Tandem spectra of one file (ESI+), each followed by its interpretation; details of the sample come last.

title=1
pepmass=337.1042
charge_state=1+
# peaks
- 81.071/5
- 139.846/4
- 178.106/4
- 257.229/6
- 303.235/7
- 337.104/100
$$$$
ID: Best ion formula, uncertain: C18H18NaO5+. Eluted at 5.6 min.

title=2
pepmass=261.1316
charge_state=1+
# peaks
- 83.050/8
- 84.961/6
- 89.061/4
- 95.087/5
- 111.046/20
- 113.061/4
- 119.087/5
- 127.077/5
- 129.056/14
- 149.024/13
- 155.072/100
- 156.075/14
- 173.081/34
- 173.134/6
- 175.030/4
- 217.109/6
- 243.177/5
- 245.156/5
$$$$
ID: Reads as magnesium adduct ion (MgC12H19N3O2+). Eluted at 5.6 min.

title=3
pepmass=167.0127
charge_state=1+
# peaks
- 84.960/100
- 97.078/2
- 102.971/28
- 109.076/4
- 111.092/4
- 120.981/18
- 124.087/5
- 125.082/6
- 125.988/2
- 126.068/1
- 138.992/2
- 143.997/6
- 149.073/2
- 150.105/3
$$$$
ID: Reads as inorganic or metal-containing ion. Eluted at 5.6 min.

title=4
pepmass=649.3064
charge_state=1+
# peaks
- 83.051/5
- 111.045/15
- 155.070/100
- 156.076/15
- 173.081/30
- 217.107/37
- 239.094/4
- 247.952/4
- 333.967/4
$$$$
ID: Fragment formulas: 173.081 C8H13O4+, 155.070 C8H11O3+, 111.045 C6H7O2+. Best ion formula, uncertain: C30H49O15+. Eluted at 5.6 min.
Candidates for C30H48O15 [M+H]+, with the chance of each: O=C1CCCCC(=O)OCCOCCOC(=O)CCCCC(=O)OCCOCCOC(=O)CCCCC(=O)OCCOCCO1 (in silico), p=0.22; other, p=0.78

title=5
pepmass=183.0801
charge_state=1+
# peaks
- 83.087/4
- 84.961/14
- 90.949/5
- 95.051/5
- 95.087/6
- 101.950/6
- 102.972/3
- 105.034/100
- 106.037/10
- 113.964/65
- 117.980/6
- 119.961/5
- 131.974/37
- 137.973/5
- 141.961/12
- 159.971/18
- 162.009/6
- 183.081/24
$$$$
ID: Mass differences fit C6H6 to 105.034. C13H10O, seen as [M+H]+; assigned to Benzophenone, O=C(c1ccccc1)c1ccccc1. Some main peaks are unassigned, so the spectrum may be mixed. Eluted at 5.7 min.

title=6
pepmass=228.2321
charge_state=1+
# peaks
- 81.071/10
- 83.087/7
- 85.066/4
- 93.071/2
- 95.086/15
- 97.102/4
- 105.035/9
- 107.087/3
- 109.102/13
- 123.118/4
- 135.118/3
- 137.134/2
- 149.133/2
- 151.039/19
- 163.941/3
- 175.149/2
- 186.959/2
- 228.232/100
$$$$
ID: Best ion formula, uncertain: C14H30NO+. A better scan would help confirm this. Eluted at 5.7 min.

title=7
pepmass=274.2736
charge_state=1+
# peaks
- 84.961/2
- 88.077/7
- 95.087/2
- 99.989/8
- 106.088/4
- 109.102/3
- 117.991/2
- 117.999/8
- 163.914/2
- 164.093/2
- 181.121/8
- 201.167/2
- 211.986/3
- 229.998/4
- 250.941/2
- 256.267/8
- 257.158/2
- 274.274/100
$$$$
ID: Composition C16H36NO2+; not identified further. Eluted at 5.7 min.

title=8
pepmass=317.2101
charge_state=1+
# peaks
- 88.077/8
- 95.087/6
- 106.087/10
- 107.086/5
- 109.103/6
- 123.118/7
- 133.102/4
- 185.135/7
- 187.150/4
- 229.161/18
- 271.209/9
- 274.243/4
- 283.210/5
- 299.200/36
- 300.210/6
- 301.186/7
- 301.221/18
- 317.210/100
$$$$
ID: Mass differences fit H2O to 299.200. Low-mass fragments fit 133.102 C10H13+, 123.118 C9H15+, 107.086 C8H11+, 106.087 C4H12NO2+. No confident formula. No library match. Eluted at 5.7 min.

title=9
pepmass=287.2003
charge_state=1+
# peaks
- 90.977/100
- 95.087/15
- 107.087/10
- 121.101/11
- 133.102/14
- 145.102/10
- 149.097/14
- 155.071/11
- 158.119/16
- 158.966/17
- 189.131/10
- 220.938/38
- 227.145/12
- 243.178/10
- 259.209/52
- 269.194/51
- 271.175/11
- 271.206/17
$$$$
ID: Low-mass fragments fit 149.097 C10H13O+, 145.102 C11H13+, 121.101 C9H13+. No confident formula. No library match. Eluted at 5.7 min.

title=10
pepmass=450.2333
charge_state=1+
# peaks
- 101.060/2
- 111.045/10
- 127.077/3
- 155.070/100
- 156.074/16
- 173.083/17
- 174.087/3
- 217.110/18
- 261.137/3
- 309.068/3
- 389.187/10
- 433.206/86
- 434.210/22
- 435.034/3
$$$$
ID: Tentatively Lactone G (AA-DEG), O=C1CCCCC(=O)OCCOCCO1 (C10H16O5, [2M+NH4]+). This ion alone may not settle the call. Eluted at 5.7 min.

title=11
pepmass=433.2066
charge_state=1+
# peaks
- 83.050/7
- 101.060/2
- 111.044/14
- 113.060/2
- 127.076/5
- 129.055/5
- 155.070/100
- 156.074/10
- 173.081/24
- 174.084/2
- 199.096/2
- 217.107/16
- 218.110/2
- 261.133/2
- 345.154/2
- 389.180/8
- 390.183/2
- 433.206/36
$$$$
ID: Main product ions: 173.081 C8H13O4+, 155.070 C8H11O3+, 129.055 C6H9O3+, 127.076 C7H11O2+, 111.044 C6H7O2+, 83.050 C5H7O+. Tentatively 1,4,7,14,17,20-hexaoxacyclohexacosane-8,13,21,26-tetrone, O=C1CCCCC(=O)OCCOCCOC(=O)CCCCC(=O)OCCOCCO1 (C20H32O10, [M+H]+). Class: Carboxylic acids and derivatives. Eluted at 5.7 min.
Candidates for C20H32O10 [M+H]+, with the chance of each: 1,4,7,14,17,20-hexaoxacyclohexacosane-8,13,21,26-tetrone, O=C1CCCCC(=O)OCCOCCOC(=O)CCCCC(=O)OCCOCCO1, p=0.67; other, p=0.33

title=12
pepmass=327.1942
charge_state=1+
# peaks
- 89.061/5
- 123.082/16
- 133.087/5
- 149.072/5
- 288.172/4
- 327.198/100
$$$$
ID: Best ion formula, uncertain: C21H27O3+. This spectrum alone may not be enough to confirm it. Eluted at 5.7 min.

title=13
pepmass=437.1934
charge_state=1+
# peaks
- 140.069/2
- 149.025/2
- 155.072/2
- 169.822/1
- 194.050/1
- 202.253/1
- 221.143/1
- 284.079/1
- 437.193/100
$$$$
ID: Best ion formula, uncertain: C24H30NaO6+. A better scan would help confirm this. Eluted at 5.7 min.

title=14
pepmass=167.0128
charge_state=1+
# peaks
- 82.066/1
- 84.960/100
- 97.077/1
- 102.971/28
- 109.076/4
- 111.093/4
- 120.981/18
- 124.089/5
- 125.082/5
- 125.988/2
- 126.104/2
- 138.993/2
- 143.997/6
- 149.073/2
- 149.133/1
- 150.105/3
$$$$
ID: Reads as inorganic or metal-containing ion. Eluted at 5.7 min.

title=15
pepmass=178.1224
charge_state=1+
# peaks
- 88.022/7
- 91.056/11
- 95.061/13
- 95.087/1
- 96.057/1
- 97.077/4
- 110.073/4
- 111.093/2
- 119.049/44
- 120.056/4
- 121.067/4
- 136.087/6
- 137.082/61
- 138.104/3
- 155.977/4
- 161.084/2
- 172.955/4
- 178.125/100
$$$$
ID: Mass differences fit C3H9N to 119.049. Low-mass fragments fit 136.087 C7H10N3+, 120.056 C6H6N3+. No confident formula. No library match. Eluted at 5.7 min.

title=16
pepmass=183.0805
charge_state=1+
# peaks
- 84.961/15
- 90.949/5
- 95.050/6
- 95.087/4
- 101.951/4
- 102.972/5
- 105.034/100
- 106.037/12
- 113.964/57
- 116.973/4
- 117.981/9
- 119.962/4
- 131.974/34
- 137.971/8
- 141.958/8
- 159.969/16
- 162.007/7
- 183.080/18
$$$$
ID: Mass differences fit C6H6 to 105.034. C13H10O, seen as [M+H]+; assigned to Benzophenone, O=C(c1ccccc1)c1ccccc1. Some main peaks are unassigned, so the spectrum may be mixed. Eluted at 5.8 min.

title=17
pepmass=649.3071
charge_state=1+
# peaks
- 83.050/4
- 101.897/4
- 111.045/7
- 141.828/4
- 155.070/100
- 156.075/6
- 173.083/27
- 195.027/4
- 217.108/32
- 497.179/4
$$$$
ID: Fragment formulas: 217.108 C10H17O5+, 155.070 C8H11O3+, 111.045 C6H7O2+, 83.050 C5H7O+. Best ion formula, uncertain: C30H49O15+. Eluted at 5.8 min.
Candidates for C30H48O15 [M+H]+, with the chance of each: O=C1CCCCC(=O)OCCOCCOC(=O)CCCCC(=O)OCCOCCOC(=O)CCCCC(=O)OCCOCCO1 (in silico), p=0.22; other, p=0.78

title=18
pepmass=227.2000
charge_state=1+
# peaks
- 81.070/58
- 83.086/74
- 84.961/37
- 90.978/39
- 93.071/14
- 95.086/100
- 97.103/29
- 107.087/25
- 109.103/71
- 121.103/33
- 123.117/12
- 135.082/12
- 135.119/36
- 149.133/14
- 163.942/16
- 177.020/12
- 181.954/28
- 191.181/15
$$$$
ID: Low-mass fragments fit 123.117 C9H15+, 95.086 C7H11+, 83.086 C6H11+, 81.070 C6H9+. No confident formula. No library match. Eluted at 5.8 min.

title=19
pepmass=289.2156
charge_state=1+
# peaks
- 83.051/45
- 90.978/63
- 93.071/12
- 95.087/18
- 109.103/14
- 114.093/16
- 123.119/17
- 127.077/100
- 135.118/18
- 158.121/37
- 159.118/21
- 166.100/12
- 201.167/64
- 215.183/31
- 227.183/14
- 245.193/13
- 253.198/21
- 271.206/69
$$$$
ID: Mass differences fit H2O to 271.206. No confident formula. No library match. Eluted at 5.8 min.

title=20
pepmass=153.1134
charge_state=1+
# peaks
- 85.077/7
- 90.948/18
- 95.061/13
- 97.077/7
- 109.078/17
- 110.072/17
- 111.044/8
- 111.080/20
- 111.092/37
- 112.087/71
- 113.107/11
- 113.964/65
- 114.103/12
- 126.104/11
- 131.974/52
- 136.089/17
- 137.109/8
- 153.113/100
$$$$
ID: Mass differences fit NH3 to 136.089, HCN to 126.104. Best ion formula, uncertain: C7H13N4+. This spectrum alone may not be enough to confirm it. Eluted at 5.8 min.

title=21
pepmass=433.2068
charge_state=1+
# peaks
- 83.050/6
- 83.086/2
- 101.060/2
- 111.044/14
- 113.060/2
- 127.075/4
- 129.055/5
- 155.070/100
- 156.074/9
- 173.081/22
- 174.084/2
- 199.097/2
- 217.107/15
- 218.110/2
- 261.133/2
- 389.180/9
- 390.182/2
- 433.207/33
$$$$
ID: Tentatively 1,4,7,14,17,20-hexaoxacyclohexacosane-8,13,21,26-tetrone, O=C1CCCCC(=O)OCCOCCOC(=O)CCCCC(=O)OCCOCCO1 (C20H32O10, [M+H]+). Eluted at 5.8 min.
Candidates for C20H32O10 [M+H]+, with the chance of each: 1,4,7,14,17,20-hexaoxacyclohexacosane-8,13,21,26-tetrone, O=C1CCCCC(=O)OCCOCCOC(=O)CCCCC(=O)OCCOCCO1, p=0.67; other, p=0.33

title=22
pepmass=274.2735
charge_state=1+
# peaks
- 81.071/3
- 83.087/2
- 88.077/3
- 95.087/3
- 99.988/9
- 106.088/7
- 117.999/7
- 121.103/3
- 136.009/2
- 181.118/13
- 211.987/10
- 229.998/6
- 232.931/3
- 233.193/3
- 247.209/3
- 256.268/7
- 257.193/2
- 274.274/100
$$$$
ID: Composition C16H36NO2+; not identified further. Eluted at 5.8 min.

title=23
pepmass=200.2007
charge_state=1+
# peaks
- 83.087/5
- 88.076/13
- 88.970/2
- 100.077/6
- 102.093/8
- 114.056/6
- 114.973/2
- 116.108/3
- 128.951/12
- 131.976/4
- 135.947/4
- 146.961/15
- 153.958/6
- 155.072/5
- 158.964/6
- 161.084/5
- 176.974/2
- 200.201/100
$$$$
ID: Composition C12H26NO+; not identified further. A better scan would help confirm this. Eluted at 5.8 min.

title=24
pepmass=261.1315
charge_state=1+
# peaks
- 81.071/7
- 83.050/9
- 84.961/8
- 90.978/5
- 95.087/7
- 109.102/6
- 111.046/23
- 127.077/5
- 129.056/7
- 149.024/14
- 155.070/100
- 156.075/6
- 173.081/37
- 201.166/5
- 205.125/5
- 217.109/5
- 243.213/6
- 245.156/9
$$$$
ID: Reads as magnesium adduct ion (MgC12H19N3O2+). Eluted at 5.8 min.

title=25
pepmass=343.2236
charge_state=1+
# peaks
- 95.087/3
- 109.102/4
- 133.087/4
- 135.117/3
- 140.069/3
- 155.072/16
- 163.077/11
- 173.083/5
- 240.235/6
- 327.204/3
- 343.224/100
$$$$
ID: Fragment formulas: 135.117 C10H15+, 109.102 C8H13+, 95.087 C7H11+. Best ion formula, uncertain: C20H32NaO3+. Eluted at 5.8 min.

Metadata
Source: Homo sapiens
Instrument: Q Exactive
Preparation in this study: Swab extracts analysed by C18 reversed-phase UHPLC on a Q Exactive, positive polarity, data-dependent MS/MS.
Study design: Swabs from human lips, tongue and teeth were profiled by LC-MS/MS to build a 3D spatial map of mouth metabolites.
Material: mouth swab
Method: C18 RP-UHPLC, Q Exactive, positive mode
Dataset: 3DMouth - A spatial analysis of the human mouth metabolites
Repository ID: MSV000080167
